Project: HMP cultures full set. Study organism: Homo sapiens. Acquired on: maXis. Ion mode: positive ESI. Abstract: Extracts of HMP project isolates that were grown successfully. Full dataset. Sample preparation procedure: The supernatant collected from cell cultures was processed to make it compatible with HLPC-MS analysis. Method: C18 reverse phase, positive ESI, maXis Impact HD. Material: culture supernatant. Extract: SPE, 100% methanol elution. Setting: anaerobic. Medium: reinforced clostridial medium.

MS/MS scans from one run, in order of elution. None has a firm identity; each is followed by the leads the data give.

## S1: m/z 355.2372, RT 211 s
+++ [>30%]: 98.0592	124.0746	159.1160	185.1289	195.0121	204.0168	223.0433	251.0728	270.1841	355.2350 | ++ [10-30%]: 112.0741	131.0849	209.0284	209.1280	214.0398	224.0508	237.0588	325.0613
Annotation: Best ion formula, uncertain: C22H31N2O2+. Some main peaks are unassigned, so the spectrum may be mixed.

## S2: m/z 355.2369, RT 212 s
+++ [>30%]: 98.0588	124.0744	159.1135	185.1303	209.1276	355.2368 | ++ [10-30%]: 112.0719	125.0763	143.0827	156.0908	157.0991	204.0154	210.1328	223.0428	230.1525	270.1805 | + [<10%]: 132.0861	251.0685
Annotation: C22H31N2O2+; most likely C22H30N2O2 as [M+H]+. No structure assigned. This scan alone may not settle the call.
Fragment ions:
355.2368 C22H31N2O2+ (precursor)
230.1525 C15H20NO+ (loss of C7H11NO)
209.1276 C11H17N2O2+ (loss of C11H14)
159.1135 C7H15N2O2+ (loss of C15H16)
124.0744 C7H10NO+
98.0588 C5H8NO+

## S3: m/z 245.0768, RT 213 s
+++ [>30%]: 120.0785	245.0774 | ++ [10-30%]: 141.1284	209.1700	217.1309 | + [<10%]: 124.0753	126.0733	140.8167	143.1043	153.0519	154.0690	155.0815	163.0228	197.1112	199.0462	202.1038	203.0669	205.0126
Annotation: Best ion formula, uncertain: C12H14NaO4+. This scan alone may not settle the call.

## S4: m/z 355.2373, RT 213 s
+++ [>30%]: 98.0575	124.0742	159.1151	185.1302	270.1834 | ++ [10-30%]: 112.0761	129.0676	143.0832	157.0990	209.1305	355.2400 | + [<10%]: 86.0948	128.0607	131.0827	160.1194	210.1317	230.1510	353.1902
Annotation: C22H31N2O2+; most likely C22H30N2O2 as [M+H]+. No structure assigned. This scan alone may not settle the call.
Fragment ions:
355.2400 C22H31N2O2+ (precursor)
270.1834 C18H24NO+ (loss of C4H7NO)
209.1305 C16H17+ (loss of C6H14N2O2)
159.1151 C12H15+ (loss of C10H16N2O2)
124.0742 C7H10NO+
112.0761 C6H10NO+

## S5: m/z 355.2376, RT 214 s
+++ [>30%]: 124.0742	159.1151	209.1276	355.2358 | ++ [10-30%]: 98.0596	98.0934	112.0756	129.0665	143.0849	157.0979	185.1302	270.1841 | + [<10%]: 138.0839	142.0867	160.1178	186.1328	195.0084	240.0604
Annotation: C22H31N2O2+; most likely C22H30N2O2 as [M+H]+. No structure assigned. This scan alone may not settle the call.
Fragment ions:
355.2358 C22H31N2O2+ (precursor)
270.1841 C18H24NO+ (loss of C4H7NO)
209.1276 C11H17N2O2+ (loss of C11H14)
159.1151 C12H15+ (loss of C10H16N2O2)
157.0979 C7H13N2O2+ (loss of C15H18)
143.0849 C11H11+
142.0867 C7H12NO2+
129.0665 C5H9N2O2+
124.0742 C7H10NO+
112.0756 C6H10NO+
98.0596 C5H8NO+

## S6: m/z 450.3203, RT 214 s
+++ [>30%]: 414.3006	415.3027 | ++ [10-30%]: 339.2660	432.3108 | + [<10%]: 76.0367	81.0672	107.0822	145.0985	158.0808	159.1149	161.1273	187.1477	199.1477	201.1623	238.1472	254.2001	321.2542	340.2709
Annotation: C26H44NO5+; most likely C26H43NO5 as [M+H]+. No structure assigned. Class: Steroids and steroid derivatives. This scan alone may not settle the call.
Fragment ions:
432.3108 C26H42NO4+ (loss of H2O)
414.3006 C26H40NO3+ (loss of 2 H2O)
339.2660 C24H35O+ (loss of C2H9NO4)
201.1623 C15H21+
187.1477 C14H19+
158.0808 C7H12NO3+
Chance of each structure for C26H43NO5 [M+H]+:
glycodeoxycholic acid, CC(CCC(=O)NCC(=O)O)C1CCC2C3CCC4CC(O)CCC4(C)C3CC(O)C12C (0.30)
Glycohyodeoxycholic acid, CC(CCC(=O)NCC(=O)O)C1CCC2C3CC(O)C4CC(O)CCC4(C)C3CCC12C (0.03)
none of these (0.67)

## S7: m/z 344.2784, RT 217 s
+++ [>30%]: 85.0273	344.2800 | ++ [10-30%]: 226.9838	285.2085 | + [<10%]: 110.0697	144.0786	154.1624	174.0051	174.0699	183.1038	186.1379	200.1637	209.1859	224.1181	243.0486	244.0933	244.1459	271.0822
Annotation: Best ion formula, uncertain: C19H38NO4+.

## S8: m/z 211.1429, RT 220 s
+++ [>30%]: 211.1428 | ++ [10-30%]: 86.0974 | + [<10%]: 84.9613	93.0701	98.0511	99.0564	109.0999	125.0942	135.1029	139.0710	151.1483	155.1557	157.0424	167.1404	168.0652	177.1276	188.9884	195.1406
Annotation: Ion formula C11H19N2O2+; adduct and structure open. This scan alone may not settle the call.

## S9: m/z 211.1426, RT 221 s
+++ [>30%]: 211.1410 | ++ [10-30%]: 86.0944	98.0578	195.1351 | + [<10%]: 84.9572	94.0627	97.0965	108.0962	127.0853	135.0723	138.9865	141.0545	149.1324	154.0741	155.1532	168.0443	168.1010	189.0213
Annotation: Fragments with one fitting formula: 155.1532 C9H19N2+. No confident formula. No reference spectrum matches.

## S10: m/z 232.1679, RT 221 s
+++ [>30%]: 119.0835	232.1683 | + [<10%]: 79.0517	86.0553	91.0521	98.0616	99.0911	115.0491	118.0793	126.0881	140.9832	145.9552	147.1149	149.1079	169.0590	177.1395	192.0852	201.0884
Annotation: Ion formula C15H22NO+; adduct and structure open. This scan alone may not settle the call.

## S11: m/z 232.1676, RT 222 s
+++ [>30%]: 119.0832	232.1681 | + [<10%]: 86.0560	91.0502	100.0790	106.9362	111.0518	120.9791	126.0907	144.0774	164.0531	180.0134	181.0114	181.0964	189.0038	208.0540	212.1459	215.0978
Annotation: Ion formula C15H22NO+; adduct and structure open. This scan alone may not settle the call.

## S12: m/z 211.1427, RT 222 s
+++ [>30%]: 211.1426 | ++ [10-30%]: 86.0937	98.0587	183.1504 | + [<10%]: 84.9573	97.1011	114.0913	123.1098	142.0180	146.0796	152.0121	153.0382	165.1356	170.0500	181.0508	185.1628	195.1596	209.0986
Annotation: Ion formula C11H19N2O2+; adduct and structure open. This scan alone may not settle the call.

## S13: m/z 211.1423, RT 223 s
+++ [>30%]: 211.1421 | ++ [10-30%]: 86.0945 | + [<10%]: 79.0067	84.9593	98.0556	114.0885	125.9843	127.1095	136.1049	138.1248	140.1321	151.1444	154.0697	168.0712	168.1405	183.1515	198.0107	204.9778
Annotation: Ion formula C11H19N2O2+; adduct and structure open. This scan alone may not settle the call.

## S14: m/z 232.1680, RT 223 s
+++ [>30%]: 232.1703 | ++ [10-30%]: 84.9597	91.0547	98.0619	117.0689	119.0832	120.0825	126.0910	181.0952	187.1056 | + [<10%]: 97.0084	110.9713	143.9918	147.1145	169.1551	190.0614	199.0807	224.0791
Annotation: Ion formula C15H22NO+; adduct and structure open. This scan alone may not settle the call.

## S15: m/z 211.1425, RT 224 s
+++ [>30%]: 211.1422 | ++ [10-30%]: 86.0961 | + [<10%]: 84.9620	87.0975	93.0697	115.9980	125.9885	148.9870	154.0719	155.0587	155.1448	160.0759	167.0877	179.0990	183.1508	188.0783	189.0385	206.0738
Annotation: Ion formula C11H19N2O2+; adduct and structure open. This scan alone may not settle the call.
